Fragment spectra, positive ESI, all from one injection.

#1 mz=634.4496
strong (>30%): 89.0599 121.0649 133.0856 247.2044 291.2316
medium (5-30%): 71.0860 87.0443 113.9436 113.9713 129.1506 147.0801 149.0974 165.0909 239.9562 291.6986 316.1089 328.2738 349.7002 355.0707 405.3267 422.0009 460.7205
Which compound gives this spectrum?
Tentatively Nonoxynol-9, CCCCCCCCCc1ccc(OCCOCCOCCOCCOCCOCCOCCOCCOCCO)cc1 (C33H60O10, [M+NH4]+). Class: Phenol ethers. Retention time: 9.8 min.
Peak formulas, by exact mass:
- 71.0860 C5H11+
- 87.0443 C4H7O2+
- 89.0599 C4H9O2+
- 121.0649 C8H9O+
- 133.0856 C6H13O3+
- 147.0801 C10H11O+
- 165.0909 C10H13O2+
- 291.2316 C19H31O2+
Possible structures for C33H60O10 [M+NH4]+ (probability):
- 0.59 Nonoxynol-9, CCCCCCCCCc1ccc(OCCOCCOCCOCCOCCOCCOCCOCCOCCO)cc1
- 0.06 CCC(C)CCC(CC)c1ccc(OCCOCCOCCOCCOCCOCCOCCOCCOCCO)cc1
- 0.05 CCC(C)CC(C)(CC)c1ccc(OCCOCCOCCOCCOCCOCCOCCOCCOCCO)cc1
- 0.03 CCCCCCCCCc1ccccc1OCCOCCOCCOCCOCCOCCOCCOCCOCCO
- 0.27 other

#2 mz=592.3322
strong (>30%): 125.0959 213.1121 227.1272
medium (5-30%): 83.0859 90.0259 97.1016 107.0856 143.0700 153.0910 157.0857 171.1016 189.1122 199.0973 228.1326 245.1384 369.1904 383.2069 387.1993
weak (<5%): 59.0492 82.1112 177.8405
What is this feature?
Best ion formula, uncertain: C28H50NO12+. Retention time: 8.8 min.
Peak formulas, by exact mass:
- 59.0492 C3H7O+
- 83.0859 C6H11+
- 97.1016 C7H13+
- 107.0856 C8H11+
- 125.0959 C8H13O+
- 143.0700 C7H11O3+
- 153.0910 C9H13O2+
- 157.0857 C8H13O3+
- 171.1016 C9H15O3+
- 189.1122 C9H17O4+
- 199.0973 C10H15O4+
- 213.1121 C11H17O4+
- 227.1272 C12H19O4+
- 245.1384 C12H21O5+
- 369.1904 C19H29O7+
- 383.2069 C20H31O7+

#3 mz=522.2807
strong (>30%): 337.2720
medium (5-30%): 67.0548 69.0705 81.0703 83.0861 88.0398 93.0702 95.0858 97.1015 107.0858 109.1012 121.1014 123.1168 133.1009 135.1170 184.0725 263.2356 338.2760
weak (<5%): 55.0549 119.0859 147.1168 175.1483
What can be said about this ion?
Composition C24H45NO9P+; not identified further. Retention time: 10.0 min.

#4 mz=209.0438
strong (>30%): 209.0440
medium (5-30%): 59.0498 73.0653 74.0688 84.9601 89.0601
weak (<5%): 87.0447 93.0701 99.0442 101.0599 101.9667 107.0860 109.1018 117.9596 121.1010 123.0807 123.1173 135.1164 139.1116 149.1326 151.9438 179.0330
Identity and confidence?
Precursor loses CH2O to 179.0330. By mass alone: 101.0599 C5H9O2+, 99.0442 C5H7O2+, 89.0601 C4H9O2+, 87.0447 C4H7O2+, 73.0653 C4H9O+, 59.0498 C3H7O+. Retention time: 8.8 min.

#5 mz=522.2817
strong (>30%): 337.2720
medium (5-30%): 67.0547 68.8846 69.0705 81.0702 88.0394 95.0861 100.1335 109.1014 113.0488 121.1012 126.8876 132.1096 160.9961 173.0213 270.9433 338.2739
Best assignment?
Composition C24H45NO9P+; not identified further. Retention time: 11.1 min.

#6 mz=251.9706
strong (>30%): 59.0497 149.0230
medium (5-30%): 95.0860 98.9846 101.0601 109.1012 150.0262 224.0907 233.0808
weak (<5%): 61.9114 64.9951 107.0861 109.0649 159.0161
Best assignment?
Unassigned. Retention time: 8.7 min.

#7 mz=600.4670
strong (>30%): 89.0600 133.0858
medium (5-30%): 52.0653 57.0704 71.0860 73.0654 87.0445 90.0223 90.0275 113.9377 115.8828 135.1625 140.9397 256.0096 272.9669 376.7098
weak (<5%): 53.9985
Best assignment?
[M+NH4]+ of C30H62O10; probably Polidocanol, CCCCCCCCCCCCOCCOCCOCCOCCOCCOCCOCCOCCOCCO or a near isomer. Class: Organooxygen compounds. Retention time: 10.0 min.
Peak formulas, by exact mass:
- 57.0704 C4H9+
- 71.0860 C5H11+
- 73.0654 C4H9O+
- 87.0445 C4H7O2+
- 89.0600 C4H9O2+
- 133.0858 C6H13O3+
Possible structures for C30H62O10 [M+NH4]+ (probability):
- 0.84 Polidocanol, CCCCCCCCCCCCOCCOCCOCCOCCOCCOCCOCCOCCOCCO
- 0.16 other

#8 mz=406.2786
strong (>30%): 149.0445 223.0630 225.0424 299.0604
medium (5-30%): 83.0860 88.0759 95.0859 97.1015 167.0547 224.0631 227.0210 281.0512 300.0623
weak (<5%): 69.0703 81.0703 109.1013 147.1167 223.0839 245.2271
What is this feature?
By mass alone: 97.1015 C7H13+, 95.0859 C7H11+, 88.0759 C4H10NO+, 83.0860 C6H11+. Retention time: 9.9 min.

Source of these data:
Organisms in the study include: Bacteria, Fungi
MS platform: Q Exactive Plus
Preparation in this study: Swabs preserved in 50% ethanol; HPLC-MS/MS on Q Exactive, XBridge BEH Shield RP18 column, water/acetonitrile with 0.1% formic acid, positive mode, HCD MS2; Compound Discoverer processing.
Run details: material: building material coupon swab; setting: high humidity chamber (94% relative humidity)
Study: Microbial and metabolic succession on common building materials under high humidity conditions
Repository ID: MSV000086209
